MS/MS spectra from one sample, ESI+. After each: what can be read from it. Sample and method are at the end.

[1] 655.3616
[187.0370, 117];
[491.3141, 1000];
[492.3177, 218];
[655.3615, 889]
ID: Not annotated. tR 348 s.

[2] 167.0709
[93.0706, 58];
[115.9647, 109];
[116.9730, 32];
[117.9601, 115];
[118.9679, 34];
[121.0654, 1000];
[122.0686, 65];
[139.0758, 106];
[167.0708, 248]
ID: By mass alone: 121.0654 C8H9O+, 93.0706 C7H9+. tR 337 s.

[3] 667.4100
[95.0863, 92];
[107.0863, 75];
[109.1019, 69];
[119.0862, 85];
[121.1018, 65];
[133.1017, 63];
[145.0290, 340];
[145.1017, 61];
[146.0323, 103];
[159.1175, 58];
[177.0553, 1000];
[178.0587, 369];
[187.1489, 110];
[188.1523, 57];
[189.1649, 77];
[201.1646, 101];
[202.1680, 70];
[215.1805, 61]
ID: Best ion formula, uncertain: C40H57O8+. The selected precursor is its M+2 isotope peak. tR 336 s.

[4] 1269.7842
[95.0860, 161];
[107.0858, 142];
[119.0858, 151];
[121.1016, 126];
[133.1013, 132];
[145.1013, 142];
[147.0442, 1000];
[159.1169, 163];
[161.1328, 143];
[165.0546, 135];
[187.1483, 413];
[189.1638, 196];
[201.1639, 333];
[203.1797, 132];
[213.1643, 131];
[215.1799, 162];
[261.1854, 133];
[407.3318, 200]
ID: By mass alone: 119.0858 C9H11+, 107.0858 C8H11+, 95.0860 C7H11+. tR 333 s.

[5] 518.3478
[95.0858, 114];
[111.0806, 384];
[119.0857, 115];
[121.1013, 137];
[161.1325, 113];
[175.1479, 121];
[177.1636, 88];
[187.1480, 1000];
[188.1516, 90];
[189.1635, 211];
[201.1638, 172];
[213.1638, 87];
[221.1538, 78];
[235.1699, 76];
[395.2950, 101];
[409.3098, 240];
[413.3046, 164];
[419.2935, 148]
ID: By mass alone: 119.0857 C9H11+, 95.0858 C7H11+. tR 341 s.

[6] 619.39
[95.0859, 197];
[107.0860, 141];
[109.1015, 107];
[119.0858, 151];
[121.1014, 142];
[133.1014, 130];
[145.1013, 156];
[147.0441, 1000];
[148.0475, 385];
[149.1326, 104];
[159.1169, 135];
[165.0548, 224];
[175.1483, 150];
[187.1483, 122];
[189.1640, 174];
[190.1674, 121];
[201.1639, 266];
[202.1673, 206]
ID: C39H53O6+; most likely C39H52O6 as [M+H]+. No structure assigned. The selected precursor is its M+2 isotope peak. tR 344 s.

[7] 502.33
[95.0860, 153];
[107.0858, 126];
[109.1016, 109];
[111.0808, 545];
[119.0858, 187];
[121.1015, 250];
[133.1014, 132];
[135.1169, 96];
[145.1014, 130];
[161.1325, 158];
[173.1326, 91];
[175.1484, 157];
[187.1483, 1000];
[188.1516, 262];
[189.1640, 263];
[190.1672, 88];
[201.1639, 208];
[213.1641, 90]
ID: By mass alone: 173.1326 C13H17+, 119.0858 C9H11+, 111.0808 C7H11O+, 109.1016 C8H13+, 107.0858 C8H11+, 95.0860 C7H11+. tR 340 s.

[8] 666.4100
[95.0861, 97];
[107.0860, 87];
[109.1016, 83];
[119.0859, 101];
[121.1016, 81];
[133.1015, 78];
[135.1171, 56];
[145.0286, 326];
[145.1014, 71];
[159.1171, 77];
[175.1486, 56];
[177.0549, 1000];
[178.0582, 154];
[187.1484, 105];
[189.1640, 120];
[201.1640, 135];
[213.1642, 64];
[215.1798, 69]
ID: C40H57O8+; most likely C40H56O8 as [M+H]+. No structure assigned. Class: Prenol lipids. The selected precursor is its M+1 isotope peak. tR 344 s.

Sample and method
Organism: Euphorbiaceae
MS platform: Q-Exactive Plus
Preparation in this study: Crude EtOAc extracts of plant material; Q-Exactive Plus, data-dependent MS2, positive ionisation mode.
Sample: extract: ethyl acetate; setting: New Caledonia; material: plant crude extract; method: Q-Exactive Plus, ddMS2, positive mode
Title: New Caledonian Euphorbiaceae part1
MassIVE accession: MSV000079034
